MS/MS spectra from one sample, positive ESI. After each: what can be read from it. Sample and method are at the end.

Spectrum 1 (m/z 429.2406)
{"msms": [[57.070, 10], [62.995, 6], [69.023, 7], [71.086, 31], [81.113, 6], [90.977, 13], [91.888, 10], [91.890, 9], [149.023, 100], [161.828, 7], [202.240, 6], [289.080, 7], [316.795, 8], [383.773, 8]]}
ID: Low-mass fragments fit 71.086 C5H11+, 57.070 C4H9+. Formula candidates: C22H38O6P+, score 0.18. Retention 7.5 min.

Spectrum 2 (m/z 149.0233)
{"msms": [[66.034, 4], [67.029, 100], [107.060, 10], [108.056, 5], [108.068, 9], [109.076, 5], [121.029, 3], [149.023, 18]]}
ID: Best ion formula, uncertain: C8H5O3+. May be an in-source fragment. Some main peaks are unassigned, so the spectrum may be mixed. Retention 7.5 min.

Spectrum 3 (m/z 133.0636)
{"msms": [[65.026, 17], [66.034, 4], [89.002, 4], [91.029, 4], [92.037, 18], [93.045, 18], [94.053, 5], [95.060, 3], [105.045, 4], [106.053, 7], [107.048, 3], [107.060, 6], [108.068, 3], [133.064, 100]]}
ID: Losses from the precursor: HCN to 106.053. Low-mass fragments fit 105.045 C6H5N2+, 93.045 C5H5N2+, 91.029 C5H3N2+, 66.034 C4H4N+. Retention 7.7 min.

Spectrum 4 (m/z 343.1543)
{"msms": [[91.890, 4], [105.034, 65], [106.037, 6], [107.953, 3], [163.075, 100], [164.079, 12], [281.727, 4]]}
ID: [M+H]+ of C20H22O5; best candidate, uncertain: Di(propylene glycol) dibenzoate, CC(COCC(C)OC(=O)c1ccccc1)OC(=O)c1ccccc1. Likely class: Benzene and substituted derivatives. Confidence 0.61. Retention 7.6 min.
Structure candidates for C20H22O5 [M+H]+, most likely first: Di(propylene glycol) dibenzoate, CC(COCC(C)OC(=O)c1ccccc1)OC(=O)c1ccccc1 0.61; 2-(2-benzoyloxypropoxy)propyl benzoate, CC(COC(=O)c1ccccc1)OCC(C)OC(=O)c1ccccc1 0.11; 3-(3-benzoyloxypropoxy)propyl benzoate, O=C(OCCCOCCCOC(=O)c1ccccc1)c1ccccc1 0.10; 2-(1-benzoyloxypropan-2-yloxy)propyl benzoate, CC(COC(=O)c1ccccc1)OC(C)COC(=O)c1ccccc1 0.09; other 0.09
Assigned peaks: 163.075 C10H11O2+; 105.034 C7H5O+

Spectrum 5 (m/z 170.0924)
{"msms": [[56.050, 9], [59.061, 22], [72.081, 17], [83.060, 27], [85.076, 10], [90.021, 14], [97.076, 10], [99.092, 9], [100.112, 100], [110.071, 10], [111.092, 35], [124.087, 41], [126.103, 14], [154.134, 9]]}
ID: Likely formula C7H11N3O2 ([M+H]+, ion C7H12N3O2+). Confidence 0.79. Retention 7.8 min.
Structure candidates, most likely first: 1-Methyl-L-histidine, Cn1cnc(CC(N)C(=O)O)c1 as [M+H]+ 0.06; 3-methylhistidine, C[n+]1c[nH]cc1CC(N)C(=O)O as [M+H]+ 0.06; 2-(1H-imidazol-5-ylmethylamino)propanoic acid, CC(NCc1cnc[nH]1)C(=O)O as [M+H]+ 0.04; other 0.84
Assigned peaks: 126.103 C6H12N3+ (CO2 lost); 124.087 C6H10N3+ (CH2O2 lost); 111.092 C6H11N2+ (CHNO2 lost); 110.071 C5H8N3+ (C2H4O2 lost); 99.092 C5H11N2+ (C2HNO2 lost); 97.076 C5H9N2+ (C2H3NO2 lost); 85.076 C4H9N2+ (C3H3NO2 lost); 83.060 C4H7N2+ (C3H5NO2 lost); 72.081 C4H10N+ (C3H2N2O2 lost); 59.061 C2H7N2+; 56.050 C3H6N+

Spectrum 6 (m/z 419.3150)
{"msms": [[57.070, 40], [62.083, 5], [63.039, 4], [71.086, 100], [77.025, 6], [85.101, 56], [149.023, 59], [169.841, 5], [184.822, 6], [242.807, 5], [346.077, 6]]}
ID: Formula candidates: C26H43O4+, score 0.77. The first would be C26H42O4 as [M+H]+. Assuming C26H43O4+: main product ions: 149.023 C8H5O3+, 85.101 C6H13+, 71.086 C5H11+, 57.070 C4H9+. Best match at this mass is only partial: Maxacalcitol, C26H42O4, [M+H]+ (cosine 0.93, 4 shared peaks). Retention 7.7 min.

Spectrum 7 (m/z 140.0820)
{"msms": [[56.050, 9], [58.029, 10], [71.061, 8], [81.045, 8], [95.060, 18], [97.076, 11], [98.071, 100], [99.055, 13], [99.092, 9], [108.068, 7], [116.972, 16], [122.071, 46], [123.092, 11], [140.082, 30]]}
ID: Likely formula C6H9N3O ([M+H]+, ion C6H10N3O+). Confidence 0.85. Retention 7.8 min.
Assigned peaks: 140.082 C6H10N3O+ (precursor); 122.071 C6H8N3+ (H2O lost); 99.055 C4H7N2O+ (C2H3N lost); 98.071 C4H8N3+ (C2H2O lost); 97.076 C5H9N2+ (HNCO lost); 95.060 C5H7N2+ (CH3NO lost); 81.045 C4H5N2+ (C2H5NO lost); 71.061 C3H7N2+ (C3H3NO lost); 58.029 C2H4NO+ (C4H6N2 lost); 56.050 C3H6N+ (C3H4N2O lost)

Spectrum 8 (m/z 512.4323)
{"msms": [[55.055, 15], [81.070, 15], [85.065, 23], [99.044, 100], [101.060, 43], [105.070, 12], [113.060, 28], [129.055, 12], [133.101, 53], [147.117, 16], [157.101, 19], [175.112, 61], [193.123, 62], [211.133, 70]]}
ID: Likely formula C30H54O5 ([M+NH4]+, ion C30H58NO5+). Confidence 0.77. Retention 7.8 min.
Assigned peaks: 211.133 C12H19O3+; 193.123 C12H17O2+; 175.112 C12H15O+; 157.101 C12H13+; 147.117 C11H15+; 133.101 C10H13+; 129.055 C6H9O3+; 113.060 C6H9O2+; 105.070 C8H9+; 101.060 C5H9O2+; 99.044 C5H7O2+; 85.065 C5H9O+; 81.070 C6H9+; 55.055 C4H7+

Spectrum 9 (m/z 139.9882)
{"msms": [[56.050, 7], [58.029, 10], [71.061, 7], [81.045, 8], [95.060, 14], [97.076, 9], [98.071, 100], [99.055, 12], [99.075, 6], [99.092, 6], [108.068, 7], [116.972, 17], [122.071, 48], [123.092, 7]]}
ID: Not annotated. Retention 7.8 min.

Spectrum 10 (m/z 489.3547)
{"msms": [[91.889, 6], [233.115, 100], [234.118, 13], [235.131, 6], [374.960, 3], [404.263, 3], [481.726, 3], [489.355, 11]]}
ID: Likely formula C28H50O5 ([M+Na]+, ion C28H50NaO5+). This ion alone may not settle the call. Confidence 0.89. Retention 7.5 min.
Assigned peaks: 489.355 C28H50NaO5+ (precursor); 235.131 C12H20NaO3+; 233.115 C12H18NaO3+

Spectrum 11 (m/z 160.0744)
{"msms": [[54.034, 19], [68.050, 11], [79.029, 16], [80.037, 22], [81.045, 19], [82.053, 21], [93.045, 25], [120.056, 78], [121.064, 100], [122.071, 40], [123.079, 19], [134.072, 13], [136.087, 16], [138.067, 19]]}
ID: Low-mass fragments fit 120.056 C6H6N3+, 93.045 C5H5N2+, 68.050 C4H6N+, 54.034 C3H4N+. Retention 7.7 min.

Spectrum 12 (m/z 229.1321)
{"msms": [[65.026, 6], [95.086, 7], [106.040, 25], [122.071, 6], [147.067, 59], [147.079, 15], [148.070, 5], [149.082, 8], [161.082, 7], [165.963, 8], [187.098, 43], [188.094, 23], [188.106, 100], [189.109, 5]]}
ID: Low-mass fragments fit 161.082 C8H9N4+, 95.086 C7H11+. Retention 7.8 min.

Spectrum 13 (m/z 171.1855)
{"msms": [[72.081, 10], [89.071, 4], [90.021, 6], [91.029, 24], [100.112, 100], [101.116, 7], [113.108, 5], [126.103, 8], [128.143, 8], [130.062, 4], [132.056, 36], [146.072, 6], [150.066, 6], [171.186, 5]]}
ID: Likely formula C10H22N2 ([M+H]+, ion C10H23N2+). Confidence 0.79. Retention 7.6 min.
Assigned peaks: 171.186 C10H23N2+ (precursor); 128.143 C8H18N+ (C2H5N lost); 113.108 C6H13N2+ (C4H10 lost); 100.112 C6H14N+ (C4H9N lost); 72.081 C4H10N+ (C6H13N lost)

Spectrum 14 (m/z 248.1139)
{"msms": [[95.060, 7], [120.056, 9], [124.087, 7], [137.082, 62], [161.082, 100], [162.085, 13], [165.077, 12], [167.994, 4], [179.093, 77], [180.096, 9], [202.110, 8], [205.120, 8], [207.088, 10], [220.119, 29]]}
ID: Best ion formula, uncertain: C11H14N5O2+. Confidence 0.61. Retention 7.9 min.
Assigned peaks: 220.119 C10H14N5O+ (CO lost); 207.088 C9H11N4O2+ (C2H3N lost); 202.110 C10H12N5+ (CH2O2 lost); 179.093 C8H11N4O+ (C3H3NO lost); 165.077 C7H9N4O+ (C4H5NO lost); 161.082 C8H9N4+ (C3H5NO2 lost); 137.082 C6H9N4+; 124.087 C6H10N3+; 120.056 C6H6N3+; 95.060 C5H7N2+

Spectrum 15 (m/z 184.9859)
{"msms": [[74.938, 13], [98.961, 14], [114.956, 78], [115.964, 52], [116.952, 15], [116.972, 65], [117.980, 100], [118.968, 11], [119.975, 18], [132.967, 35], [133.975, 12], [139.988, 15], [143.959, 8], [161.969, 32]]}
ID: Reads as inorganic or metal-containing ion. Confidence 0.80. Retention 7.7 min.

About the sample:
Organism or sample type: Homo sapiens
Instrument: Q Exactive
Study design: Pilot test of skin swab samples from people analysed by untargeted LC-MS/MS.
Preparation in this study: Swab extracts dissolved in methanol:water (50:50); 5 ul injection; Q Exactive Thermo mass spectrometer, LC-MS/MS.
Material: skin swab
Method: Q Exactive, LC-MS/MS
Extract: methanol:water (50:50)
Dataset: CMI Loreal pilot swab samples test
